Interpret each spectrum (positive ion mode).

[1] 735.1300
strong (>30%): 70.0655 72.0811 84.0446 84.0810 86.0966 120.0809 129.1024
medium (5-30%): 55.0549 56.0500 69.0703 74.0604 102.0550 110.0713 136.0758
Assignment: By mass alone: 136.0758 C8H10NO+, 129.1024 C6H13N2O+, 120.0809 C8H10N+, 110.0713 C5H8N3+, 102.0550 C4H8NO2+, 86.0966 C5H12N+, 84.0810 C5H10N+, 84.0446 C4H6NO+, 74.0604 C3H8NO+, 72.0811 C4H10N+, 70.0655 C4H8N+, 69.0703 C5H9+, 56.0500 C3H6N+, 55.0549 C4H7+. tR 285 s.

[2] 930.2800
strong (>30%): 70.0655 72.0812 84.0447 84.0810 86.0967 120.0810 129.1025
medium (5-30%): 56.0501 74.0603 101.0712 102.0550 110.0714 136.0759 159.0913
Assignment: By mass alone: 159.0913 C10H11N2+, 136.0759 C8H10NO+, 129.1025 C6H13N2O+, 120.0810 C8H10N+, 110.0714 C5H8N3+, 102.0550 C4H8NO2+, 101.0712 C4H9N2O+, 86.0967 C5H12N+, 84.0810 C5H10N+, 84.0447 C4H6NO+, 74.0603 C3H8NO+, 72.0812 C4H10N+, 70.0655 C4H8N+, 56.0501 C3H6N+. tR 366 s.

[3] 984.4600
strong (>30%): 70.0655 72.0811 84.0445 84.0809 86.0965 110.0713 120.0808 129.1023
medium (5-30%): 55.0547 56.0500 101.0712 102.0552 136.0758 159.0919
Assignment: By mass alone: 159.0919 C10H11N2+, 136.0758 C8H10NO+, 129.1023 C6H13N2O+, 120.0808 C8H10N+, 110.0713 C5H8N3+, 102.0552 C4H8NO2+, 101.0712 C4H9N2O+, 86.0965 C5H12N+, 84.0809 C5H10N+, 84.0445 C4H6NO+, 72.0811 C4H10N+, 70.0655 C4H8N+, 56.0500 C3H6N+, 55.0547 C4H7+. tR 299 s.

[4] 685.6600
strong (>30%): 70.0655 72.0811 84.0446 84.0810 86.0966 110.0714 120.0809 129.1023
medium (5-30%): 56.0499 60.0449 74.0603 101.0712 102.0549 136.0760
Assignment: Candidate ion formulas, none certain: C45H85N2O2+ (score 0.60, explains 92%). Assuming C45H85N2O2+: fragment formulas: 136.0760 C8H10NO+, 129.1023 C6H13N2O+, 120.0809 C8H10N+, 102.0549 C4H8NO2+, 101.0712 C4H9N2O+, 86.0966 C5H12N+, 84.0810 C5H10N+, 84.0446 C4H6NO+, 74.0603 C3H8NO+, 72.0811 C4H10N+, 70.0655 C4H8N+, 60.0449 C2H6NO+, 56.0499 C3H6N+. tR 244 s.

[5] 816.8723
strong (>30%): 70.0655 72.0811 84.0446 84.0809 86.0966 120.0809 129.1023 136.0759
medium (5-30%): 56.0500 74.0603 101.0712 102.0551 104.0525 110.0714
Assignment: By mass alone: 136.0759 C8H10NO+, 129.1023 C6H13N2O+, 120.0809 C8H10N+, 110.0714 C5H8N3+, 102.0551 C4H8NO2+, 101.0712 C4H9N2O+, 86.0966 C5H12N+, 84.0809 C5H10N+, 84.0446 C4H6NO+, 74.0603 C3H8NO+, 72.0811 C4H10N+, 70.0655 C4H8N+, 56.0500 C3H6N+. tR 309 s.

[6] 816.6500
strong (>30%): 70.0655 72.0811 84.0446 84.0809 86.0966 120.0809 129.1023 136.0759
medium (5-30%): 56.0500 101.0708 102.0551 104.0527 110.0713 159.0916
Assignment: By mass alone: 159.0916 C10H11N2+, 136.0759 C8H10NO+, 129.1023 C6H13N2O+, 120.0809 C8H10N+, 110.0713 C5H8N3+, 102.0551 C4H8NO2+, 101.0708 C4H9N2O+, 86.0966 C5H12N+, 84.0809 C5H10N+, 84.0446 C4H6NO+, 72.0811 C4H10N+, 70.0655 C4H8N+, 56.0500 C3H6N+. tR 308 s.

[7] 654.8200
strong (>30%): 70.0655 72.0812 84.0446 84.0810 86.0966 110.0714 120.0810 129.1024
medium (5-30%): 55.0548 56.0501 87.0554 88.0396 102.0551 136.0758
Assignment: By mass alone: 136.0758 C8H10NO+, 129.1024 C6H13N2O+, 120.0810 C8H10N+, 110.0714 C5H8N3+, 102.0551 C4H8NO2+, 88.0396 C3H6NO2+, 87.0554 C3H7N2O+, 86.0966 C5H12N+, 84.0810 C5H10N+, 84.0446 C4H6NO+, 72.0812 C4H10N+, 70.0655 C4H8N+, 56.0501 C3H6N+, 55.0548 C4H7+. tR 225 s.

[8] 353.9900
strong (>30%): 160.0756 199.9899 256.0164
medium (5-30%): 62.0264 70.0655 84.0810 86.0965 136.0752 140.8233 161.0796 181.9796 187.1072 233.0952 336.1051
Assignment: By mass alone: 86.0965 C5H12N+, 84.0810 C5H10N+, 70.0655 C4H8N+. tR 25 s.

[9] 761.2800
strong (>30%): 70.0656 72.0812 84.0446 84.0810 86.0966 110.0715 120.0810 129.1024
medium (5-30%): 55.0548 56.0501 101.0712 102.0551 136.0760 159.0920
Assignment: By mass alone: 159.0920 C10H11N2+, 136.0760 C8H10NO+, 129.1024 C6H13N2O+, 120.0810 C8H10N+, 110.0715 C5H8N3+, 102.0551 C4H8NO2+, 101.0712 C4H9N2O+, 86.0966 C5H12N+, 84.0810 C5H10N+, 84.0446 C4H6NO+, 72.0812 C4H10N+, 70.0656 C4H8N+, 56.0501 C3H6N+, 55.0548 C4H7+. tR 249 s.

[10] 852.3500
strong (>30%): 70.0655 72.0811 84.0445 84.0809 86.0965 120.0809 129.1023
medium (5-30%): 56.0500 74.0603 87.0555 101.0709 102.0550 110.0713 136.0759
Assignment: By mass alone: 136.0759 C8H10NO+, 129.1023 C6H13N2O+, 120.0809 C8H10N+, 110.0713 C5H8N3+, 102.0550 C4H8NO2+, 101.0709 C4H9N2O+, 87.0555 C3H7N2O+, 86.0965 C5H12N+, 84.0809 C5H10N+, 84.0445 C4H6NO+, 74.0603 C3H8NO+, 72.0811 C4H10N+, 70.0655 C4H8N+, 56.0500 C3H6N+. tR 267 s.

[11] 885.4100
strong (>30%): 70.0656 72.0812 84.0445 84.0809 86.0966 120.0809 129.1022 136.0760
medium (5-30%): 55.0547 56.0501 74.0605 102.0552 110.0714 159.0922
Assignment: By mass alone: 159.0922 C10H11N2+, 136.0760 C8H10NO+, 129.1022 C6H13N2O+, 120.0809 C8H10N+, 110.0714 C5H8N3+, 102.0552 C4H8NO2+, 86.0966 C5H12N+, 84.0809 C5H10N+, 84.0445 C4H6NO+, 74.0605 C3H8NO+, 72.0812 C4H10N+, 70.0656 C4H8N+, 56.0501 C3H6N+, 55.0547 C4H7+. tR 383 s.

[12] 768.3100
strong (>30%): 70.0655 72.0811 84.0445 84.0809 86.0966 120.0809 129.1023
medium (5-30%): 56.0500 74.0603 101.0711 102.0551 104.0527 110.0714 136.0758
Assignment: By mass alone: 136.0758 C8H10NO+, 129.1023 C6H13N2O+, 120.0809 C8H10N+, 110.0714 C5H8N3+, 102.0551 C4H8NO2+, 101.0711 C4H9N2O+, 86.0966 C5H12N+, 84.0809 C5H10N+, 84.0445 C4H6NO+, 74.0603 C3H8NO+, 72.0811 C4H10N+, 70.0655 C4H8N+, 56.0500 C3H6N+. tR 279 s.

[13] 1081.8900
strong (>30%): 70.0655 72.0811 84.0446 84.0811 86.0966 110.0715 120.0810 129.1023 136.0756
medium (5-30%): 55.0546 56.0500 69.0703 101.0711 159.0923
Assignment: By mass alone: 159.0923 C10H11N2+, 136.0756 C8H10NO+, 129.1023 C6H13N2O+, 120.0810 C8H10N+, 110.0715 C5H8N3+, 101.0711 C4H9N2O+, 86.0966 C5H12N+, 84.0811 C5H10N+, 84.0446 C4H6NO+, 72.0811 C4H10N+, 70.0655 C4H8N+, 69.0703 C5H9+, 56.0500 C3H6N+, 55.0546 C4H7+. tR 291 s.

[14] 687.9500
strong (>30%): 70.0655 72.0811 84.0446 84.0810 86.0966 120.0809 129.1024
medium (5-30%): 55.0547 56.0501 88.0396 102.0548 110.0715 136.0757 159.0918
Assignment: By mass alone: 159.0918 C10H11N2+, 136.0757 C8H10NO+, 129.1024 C6H13N2O+, 120.0809 C8H10N+, 110.0715 C5H8N3+, 102.0548 C4H8NO2+, 88.0396 C3H6NO2+, 86.0966 C5H12N+, 84.0810 C5H10N+, 84.0446 C4H6NO+, 72.0811 C4H10N+, 70.0655 C4H8N+, 56.0501 C3H6N+, 55.0547 C4H7+. tR 288 s.

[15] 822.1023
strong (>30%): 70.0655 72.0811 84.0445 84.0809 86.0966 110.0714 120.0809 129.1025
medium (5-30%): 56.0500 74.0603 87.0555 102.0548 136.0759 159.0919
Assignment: By mass alone: 159.0919 C10H11N2+, 136.0759 C8H10NO+, 129.1025 C6H13N2O+, 120.0809 C8H10N+, 110.0714 C5H8N3+, 102.0548 C4H8NO2+, 87.0555 C3H7N2O+, 86.0966 C5H12N+, 84.0809 C5H10N+, 84.0445 C4H6NO+, 74.0603 C3H8NO+, 72.0811 C4H10N+, 70.0655 C4H8N+, 56.0500 C3H6N+. tR 315 s.

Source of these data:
Organism: Mus musculus
MS platform: Q Exactive
Preparation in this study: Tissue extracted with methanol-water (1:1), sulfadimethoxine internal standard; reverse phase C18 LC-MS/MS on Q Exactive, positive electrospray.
Material: jejunum
Extract: methanol-water (1:1)
Method: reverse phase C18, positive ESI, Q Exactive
Study: ABX 3D Mouse Plates 1-16
Tags: 3DMouse
